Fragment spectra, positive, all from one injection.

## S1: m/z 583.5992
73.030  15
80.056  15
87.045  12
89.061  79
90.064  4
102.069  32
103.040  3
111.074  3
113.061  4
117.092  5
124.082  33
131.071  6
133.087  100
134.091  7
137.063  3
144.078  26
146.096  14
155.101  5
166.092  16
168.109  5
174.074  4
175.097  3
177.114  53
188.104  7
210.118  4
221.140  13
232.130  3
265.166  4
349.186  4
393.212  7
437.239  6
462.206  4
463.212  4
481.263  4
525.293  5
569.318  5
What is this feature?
By mass alone: 146.096 C10H12N+, 131.071 C6H11O3+. Elutes at 5.2 min.

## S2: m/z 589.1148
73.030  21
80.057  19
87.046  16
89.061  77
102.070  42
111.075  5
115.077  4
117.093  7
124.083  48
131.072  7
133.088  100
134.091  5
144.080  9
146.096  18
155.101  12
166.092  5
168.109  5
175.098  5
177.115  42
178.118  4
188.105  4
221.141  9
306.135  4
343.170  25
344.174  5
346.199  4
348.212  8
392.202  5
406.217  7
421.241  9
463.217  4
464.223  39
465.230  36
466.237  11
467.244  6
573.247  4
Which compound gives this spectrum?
By mass alone: 146.096 C10H12N+, 144.080 C10H10N+. Elutes at 5.2 min.

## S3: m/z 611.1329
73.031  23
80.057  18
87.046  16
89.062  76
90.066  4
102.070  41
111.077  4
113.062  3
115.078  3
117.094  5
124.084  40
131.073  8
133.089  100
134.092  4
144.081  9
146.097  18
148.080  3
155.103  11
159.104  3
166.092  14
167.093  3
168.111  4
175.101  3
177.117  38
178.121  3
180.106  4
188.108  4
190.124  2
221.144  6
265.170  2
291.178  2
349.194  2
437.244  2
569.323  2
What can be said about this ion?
By mass alone: 146.097 C10H12N+, 144.081 C10H10N+. Elutes at 5.2 min.

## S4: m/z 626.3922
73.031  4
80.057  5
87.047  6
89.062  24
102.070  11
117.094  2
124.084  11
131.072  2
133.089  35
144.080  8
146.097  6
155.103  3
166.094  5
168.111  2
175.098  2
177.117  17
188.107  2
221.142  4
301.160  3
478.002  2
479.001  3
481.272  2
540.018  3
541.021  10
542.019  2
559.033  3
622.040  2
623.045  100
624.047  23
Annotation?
By mass alone: 146.097 C10H12N+, 144.080 C10H10N+. Elutes at 5.2 min.

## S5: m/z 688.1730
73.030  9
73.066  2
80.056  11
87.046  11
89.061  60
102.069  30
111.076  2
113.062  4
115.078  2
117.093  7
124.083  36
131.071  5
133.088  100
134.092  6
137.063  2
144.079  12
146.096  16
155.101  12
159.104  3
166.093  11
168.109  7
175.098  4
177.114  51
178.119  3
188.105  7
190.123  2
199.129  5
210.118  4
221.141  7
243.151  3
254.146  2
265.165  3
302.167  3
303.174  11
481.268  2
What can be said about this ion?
By mass alone: 146.096 C10H12N+, 131.071 C6H11O3+. Elutes at 5.3 min.

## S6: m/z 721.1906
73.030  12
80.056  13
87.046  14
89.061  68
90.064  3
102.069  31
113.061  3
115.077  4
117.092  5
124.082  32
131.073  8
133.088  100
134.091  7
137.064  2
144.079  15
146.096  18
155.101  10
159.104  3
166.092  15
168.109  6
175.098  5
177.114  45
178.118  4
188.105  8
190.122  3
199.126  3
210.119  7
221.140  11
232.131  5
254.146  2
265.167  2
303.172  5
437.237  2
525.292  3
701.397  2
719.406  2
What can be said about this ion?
Best ion formula, uncertain: C31H38NaO18+. A better scan would help confirm this. Much of the strong signal is not assigned to this ion. Elutes at 5.3 min.

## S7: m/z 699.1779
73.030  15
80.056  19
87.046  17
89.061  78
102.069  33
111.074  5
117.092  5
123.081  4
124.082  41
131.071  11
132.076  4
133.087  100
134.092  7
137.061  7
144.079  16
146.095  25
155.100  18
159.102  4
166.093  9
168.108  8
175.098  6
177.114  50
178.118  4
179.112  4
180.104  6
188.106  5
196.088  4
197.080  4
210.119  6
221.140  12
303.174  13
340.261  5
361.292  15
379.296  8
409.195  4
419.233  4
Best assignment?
By mass alone: 137.061 C8H9O2+, 131.071 C6H11O3+. Elutes at 5.4 min.

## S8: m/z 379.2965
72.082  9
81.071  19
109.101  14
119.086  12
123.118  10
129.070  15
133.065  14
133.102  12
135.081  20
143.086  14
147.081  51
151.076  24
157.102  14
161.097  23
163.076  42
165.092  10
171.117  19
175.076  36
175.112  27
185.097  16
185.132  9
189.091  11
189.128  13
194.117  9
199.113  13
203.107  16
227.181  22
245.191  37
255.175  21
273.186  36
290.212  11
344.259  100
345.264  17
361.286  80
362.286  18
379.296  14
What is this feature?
Best ion formula, uncertain: C22H39N2O3+. Estimated probability 0.54. Elutes at 5.4 min.
Fragment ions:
- 81.071: C6H9+
- 109.101: C8H13+
- 119.086: C9H11+
- 123.118: C9H15+
- 129.070: C10H9+
- 133.065: C9H9O+
- 135.081: C9H11O+
- 143.086: C11H11+
- 147.081: C10H11O+
- 151.076: C9H11O2+
- 157.102: C12H13+
- 163.076: C10H11O2+
- 171.117: C13H15+
- 175.076: C11H11O2+
- 175.112: C12H15O+
- 185.097: C13H13O+
- 185.132: C14H17+
- 189.091: C12H13O2+
- 189.128: C13H17O+
- 194.117: C11H16NO2+
- 199.113: C14H15O+
- 203.107: C13H15O2+
- 245.191: C17H25O+
- 290.212: C18H28NO2+
- 344.259: C22H34NO2+
- 361.286: C22H37N2O2+
- 379.296: precursor

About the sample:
Study organism: Homo sapiens
Acquired on: maXis
Sample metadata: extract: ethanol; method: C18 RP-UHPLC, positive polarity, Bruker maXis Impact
Dataset: CIAO C18-LC-MS/MS Positive Polarity
